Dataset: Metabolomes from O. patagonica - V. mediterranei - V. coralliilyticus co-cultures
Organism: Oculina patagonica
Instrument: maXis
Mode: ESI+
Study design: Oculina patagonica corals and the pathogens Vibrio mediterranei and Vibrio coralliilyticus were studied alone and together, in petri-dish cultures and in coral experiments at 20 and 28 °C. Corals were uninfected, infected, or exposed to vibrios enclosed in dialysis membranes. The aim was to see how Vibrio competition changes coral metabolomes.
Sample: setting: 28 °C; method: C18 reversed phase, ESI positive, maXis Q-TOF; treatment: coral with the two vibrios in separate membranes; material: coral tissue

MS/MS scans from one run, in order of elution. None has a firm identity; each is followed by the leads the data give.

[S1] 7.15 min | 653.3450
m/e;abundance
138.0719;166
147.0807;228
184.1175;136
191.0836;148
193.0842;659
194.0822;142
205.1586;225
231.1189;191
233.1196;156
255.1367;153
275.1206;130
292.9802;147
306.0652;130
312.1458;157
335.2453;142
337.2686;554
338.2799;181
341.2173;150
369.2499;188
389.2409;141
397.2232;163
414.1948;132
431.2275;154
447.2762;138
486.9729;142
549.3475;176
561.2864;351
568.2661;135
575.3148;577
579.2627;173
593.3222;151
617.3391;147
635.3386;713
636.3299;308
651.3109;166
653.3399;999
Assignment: Neutral losses: H2O to 635.3386, C2H4O2 to 593.3222.

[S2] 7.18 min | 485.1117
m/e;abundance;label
115.0743;79;C6H11O2+
121.1054;42;
142.0752;53;
160.1272;42;
167.0543;35;C6H12FO2S+
168.0620;32;
201.1496;39;
203.1530;42;
207.0348;35;
210.0354;50;
211.0196;47;
219.1492;35;
223.0577;52;
224.0656;81;C10H10F3NNa+
225.0457;218;
226.0365;62;
226.0668;41;
226.0995;40;C13H14FNNa+
227.0306;89;
228.0593;31;
229.0010;30;
247.1209;42;
255.1668;30;
269.9919;41;
281.0413;55;
283.0455;160;C14H7F3N2Na+
284.0580;57;C10H13F3NO3S+
296.1436;45;
299.0605;94;
301.0539;41;
315.1894;34;
349.2639;33;
357.0684;45;
412.4224;40;
483.3102;37;
485.1091;999;precursor
Assignment: Tentative composition C23H21F3N2NaO3S+. This ion alone may not settle the call. (p = 0.67)

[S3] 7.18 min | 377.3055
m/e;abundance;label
98.9846;159;
119.0857;44;C9H11+
121.1013;73;C9H13+
123.0798;68;C8H11O+
131.0843;60;C10H11+
133.1013;88;C10H13+
145.1058;45;
147.1167;55;C11H15+
157.1012;132;C12H13+
159.1181;87;C12H15+
165.1320;42;
171.1147;55;
179.1431;999;C12H19O+
180.1451;137;
185.1351;50;
193.1600;52;C13H21O+
321.2426;63;C20H33O3+
377.3059;207;precursor
Assignment: Tentative composition C24H41O3+. (p = 0.60)

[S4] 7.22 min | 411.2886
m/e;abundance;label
112.0445;86;
112.9995;999;CH6O4P+
117.0728;82;
119.0945;106;
121.1036;131;
123.0814;120;C8H11O+
129.0726;245;
131.0840;108;
133.0987;72;
136.1205;78;
145.1011;226;C11H13+
159.1205;97;
163.1511;90;
169.0265;144;C4H10O5P+
169.1020;72;C13H13+
171.1138;78;
173.0995;120;
175.1515;102;
177.0591;93;
182.1105;72;
183.1187;90;
185.1356;151;
189.0906;89;
199.1446;81;
225.1333;73;
227.1375;95;
241.1698;83;
241.1982;76;
245.2081;83;
251.1945;75;
259.2519;76;
269.2536;85;
295.2146;75;
295.2353;80;
383.1407;73;
409.3026;75;
Assignment: Tentative composition C20H44O6P+. A better scan would help confirm this. (p = 0.80).
Ranked candidates for C20H43O6P [M+H]+: mlpa(O-16:0), CCCCCCCCCCCCCCCCOCC(O)COP(=O)(O)OC (0.25); bis[2-(2-ethylhexoxy)ethyl] hydrogen phosphate, CCCCC(CC)COCCOP(=O)(O)OCCOCC(CC)CCCC (0.06); 2,3-dioctoxypropyl methyl hydrogen phosphate, CCCCCCCCOCC(COP(=O)(O)OC)OCCCCCCCC (0.06); none of these (0.63)

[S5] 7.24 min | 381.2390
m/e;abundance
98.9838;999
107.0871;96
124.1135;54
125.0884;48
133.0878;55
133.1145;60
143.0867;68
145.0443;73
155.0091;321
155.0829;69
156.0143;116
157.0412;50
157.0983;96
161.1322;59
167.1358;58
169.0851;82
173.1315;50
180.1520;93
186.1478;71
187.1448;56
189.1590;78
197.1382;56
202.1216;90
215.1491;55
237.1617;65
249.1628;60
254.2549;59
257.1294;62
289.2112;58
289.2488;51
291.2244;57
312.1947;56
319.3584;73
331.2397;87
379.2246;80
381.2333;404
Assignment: Fragments with one fitting formula: 143.0867 C11H11+, 124.1135 C8H14N+.

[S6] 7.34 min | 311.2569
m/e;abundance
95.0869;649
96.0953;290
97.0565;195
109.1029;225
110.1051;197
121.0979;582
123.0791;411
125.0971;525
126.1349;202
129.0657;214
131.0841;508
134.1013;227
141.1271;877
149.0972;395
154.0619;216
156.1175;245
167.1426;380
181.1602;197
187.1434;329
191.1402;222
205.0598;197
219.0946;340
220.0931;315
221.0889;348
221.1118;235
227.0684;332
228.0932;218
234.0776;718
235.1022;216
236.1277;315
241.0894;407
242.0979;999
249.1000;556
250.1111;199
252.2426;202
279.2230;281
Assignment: Tentative composition C19H35O3+. Some main peaks are unassigned, so the spectrum may be mixed.

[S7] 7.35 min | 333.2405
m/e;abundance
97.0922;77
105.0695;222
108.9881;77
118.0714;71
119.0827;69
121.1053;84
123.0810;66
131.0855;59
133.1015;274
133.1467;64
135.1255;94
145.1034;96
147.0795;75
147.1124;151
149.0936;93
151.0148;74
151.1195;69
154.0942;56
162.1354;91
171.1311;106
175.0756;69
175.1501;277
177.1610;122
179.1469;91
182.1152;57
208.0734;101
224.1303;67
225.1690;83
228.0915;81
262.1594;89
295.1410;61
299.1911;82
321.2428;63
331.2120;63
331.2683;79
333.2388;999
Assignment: Fragments with one fitting formula: 147.1124 C6H15N2O2+, 133.1015 C10H13+, 131.0855 C10H11+.

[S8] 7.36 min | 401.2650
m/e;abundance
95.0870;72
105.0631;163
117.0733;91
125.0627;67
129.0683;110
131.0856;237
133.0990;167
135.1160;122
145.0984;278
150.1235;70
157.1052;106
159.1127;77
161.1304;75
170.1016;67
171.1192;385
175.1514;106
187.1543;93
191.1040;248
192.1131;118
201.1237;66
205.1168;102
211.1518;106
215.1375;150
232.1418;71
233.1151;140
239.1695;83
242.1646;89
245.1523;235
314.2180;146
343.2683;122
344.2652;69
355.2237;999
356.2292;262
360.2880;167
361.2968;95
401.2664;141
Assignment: Neutral losses: C2H6O to 355.2237. Fragments with one fitting formula: 131.0856 C10H11+, 95.0870 C7H11+.

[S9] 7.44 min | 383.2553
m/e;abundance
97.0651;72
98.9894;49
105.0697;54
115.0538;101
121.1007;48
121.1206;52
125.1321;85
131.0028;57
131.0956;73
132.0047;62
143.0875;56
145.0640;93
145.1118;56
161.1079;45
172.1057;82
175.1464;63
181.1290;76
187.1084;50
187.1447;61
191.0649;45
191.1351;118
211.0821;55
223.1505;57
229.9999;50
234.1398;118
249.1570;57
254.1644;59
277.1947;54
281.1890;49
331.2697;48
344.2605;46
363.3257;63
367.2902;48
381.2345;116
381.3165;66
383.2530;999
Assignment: The ion is C23H36NaO3+. This ion alone may not settle the call.

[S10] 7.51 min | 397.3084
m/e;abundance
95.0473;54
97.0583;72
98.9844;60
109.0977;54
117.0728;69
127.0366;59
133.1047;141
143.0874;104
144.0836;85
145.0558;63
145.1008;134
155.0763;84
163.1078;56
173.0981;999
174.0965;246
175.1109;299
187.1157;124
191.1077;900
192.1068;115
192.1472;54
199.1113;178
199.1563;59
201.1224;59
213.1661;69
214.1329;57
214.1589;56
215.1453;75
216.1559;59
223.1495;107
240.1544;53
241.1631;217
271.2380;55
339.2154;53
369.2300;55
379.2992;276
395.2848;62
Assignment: The ion is C27H41O2+. Some main peaks are unassigned, so the spectrum may be mixed.

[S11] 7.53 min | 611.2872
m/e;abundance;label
153.0551;126;C8H9O3+
156.1065;98;
157.0946;103;
165.0501;101;C4H9N2O5+
213.1614;107;C11H21N2O2+
219.1354;116;C9H19N2O4+
221.1109;105;
229.0980;100;C13H13N2O2+
249.1652;163;C19H21+
283.1187;116;
307.1392;107;C14H19N4O4+
319.1956;91;C13H27N4O5+
375.2330;122;C26H31O2+
405.0651;103;
421.2468;159;
466.2319;188;
477.2422;149;
492.2519;173;
503.2360;999;C33H31N2O3+
504.2400;186;
505.1907;100;
506.2578;104;
507.2765;101;
535.2698;801;C33H35N4O3+
536.2676;142;
552.2592;222;
553.3377;120;
567.2896;506;
567.3777;97;
568.2984;133;
579.2575;640;C34H35N4O5+
580.2608;379;
582.2646;129;C34H36N3O6+
593.2692;166;
593.3537;96;
594.2676;152;
Assignment: Tentative composition C35H39N4O6+. Likely class: Tetrapyrroles and derivatives. (p = 0.58).
Ranked candidates for C35H38N4O6 [M+H]+: CCC1c2cc3[nH]c4c(c3C)C(=O)C(C(=O)OC)c4c3nc(cc4[nH]c(cc(n2)C1C)c(C(C)=O)c4C)C(C)C3CCC(=O)O (0.20); C=Cc1c2[nH]c(c1C)C=C1NC(=C3c4[nH]c(c(C)c4C(=O)C3C(=O)OC)C=c3[nH]c(c(C)c3CC)=C2)C(CC2OC2(O)O)C1C (0.05); CCc1c2[nH]c(c1C)C=C1NC(=C3c4[nH]c(c(C)c4C(=O)C3C(=O)OC)C=c3[nH]c(c(C=O)c3CC)=C2)C(CCC(=O)O)C1C (0.04); C=Cc1c(C)c2cc3nc(c(CC(=O)OC)c4nc(cc5[nH]c(cc1[nH]2)c(C)c5CC)C(C)=C4C(=O)O)C(CCC(=O)O)C3C (0.03); none of these (0.68)

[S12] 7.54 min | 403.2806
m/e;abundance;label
145.1021;42;C11H13+
263.1887;53;
363.2913;42;C23H39O3+
385.2726;999;C23H38NaO3+
386.2738;189;
403.2824;528;precursor
Assignment: Tentative composition C23H40NaO4+. (p = 0.84)

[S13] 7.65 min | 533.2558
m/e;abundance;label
487.2443;42;
500.2166;66;
505.2602;104;C32H33N4O2+
515.2451;999;C33H31N4O2+
516.2466;388;
517.2459;65;
518.2355;47;
533.2548;942;precursor
Assignment: Tentative composition C33H33N4O3+. (p = 0.60)

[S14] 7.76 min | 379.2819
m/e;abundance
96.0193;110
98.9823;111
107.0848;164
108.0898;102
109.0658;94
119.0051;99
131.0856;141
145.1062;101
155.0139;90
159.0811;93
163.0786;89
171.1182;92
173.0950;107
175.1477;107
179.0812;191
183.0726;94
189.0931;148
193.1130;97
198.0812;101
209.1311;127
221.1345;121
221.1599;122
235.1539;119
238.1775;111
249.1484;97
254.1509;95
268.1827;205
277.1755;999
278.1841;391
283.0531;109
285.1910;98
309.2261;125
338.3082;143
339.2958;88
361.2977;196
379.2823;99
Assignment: Fragments with one fitting formula: 131.0856 C10H11+, 109.0658 C7H9O+.

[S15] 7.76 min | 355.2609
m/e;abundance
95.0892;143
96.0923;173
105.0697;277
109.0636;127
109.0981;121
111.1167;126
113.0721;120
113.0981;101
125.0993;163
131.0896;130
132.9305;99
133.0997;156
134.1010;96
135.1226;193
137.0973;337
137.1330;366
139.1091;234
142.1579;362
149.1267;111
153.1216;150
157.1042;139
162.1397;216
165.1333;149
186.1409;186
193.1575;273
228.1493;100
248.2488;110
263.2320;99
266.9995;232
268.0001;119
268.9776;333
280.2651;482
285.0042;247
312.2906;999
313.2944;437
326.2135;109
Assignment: Fragments with one fitting formula: 142.1579 C9H20N+, 137.1330 C10H17+, 137.0973 C9H13O+, 113.0721 C5H9N2O+, 111.1167 C8H15+, 105.0697 C8H9+.

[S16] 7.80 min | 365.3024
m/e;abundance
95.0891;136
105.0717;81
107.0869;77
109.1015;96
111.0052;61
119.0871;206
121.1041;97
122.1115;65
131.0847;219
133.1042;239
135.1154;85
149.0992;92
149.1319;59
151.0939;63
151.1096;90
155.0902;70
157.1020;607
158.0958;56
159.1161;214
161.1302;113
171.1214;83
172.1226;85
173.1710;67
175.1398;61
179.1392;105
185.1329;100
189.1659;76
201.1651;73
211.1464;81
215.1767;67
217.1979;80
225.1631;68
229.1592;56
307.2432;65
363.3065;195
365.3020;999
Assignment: Fragments with one fitting formula: 157.1020 C12H13+, 109.1015 C8H13+, 107.0869 C8H11+.
